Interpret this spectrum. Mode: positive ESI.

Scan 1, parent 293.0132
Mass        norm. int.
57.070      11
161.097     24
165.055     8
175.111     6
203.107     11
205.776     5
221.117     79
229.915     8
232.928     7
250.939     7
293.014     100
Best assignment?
Ion formula C9H10N4NaO2S2+; adduct and structure open. This ion alone may not settle the call. Elutes at 138 s.

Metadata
Instrument: Q Exactive
Preparation in this study: Thermo Vanquish UHPLC coupled to Q Exactive, data-dependent acquisition, positive ionisation mode.
Material: standard mix
Method: Q Exactive, Vanquish, DDA, positive mode
Run type: standard
Data set: cyclic peptide 94NPD2 - positive mode
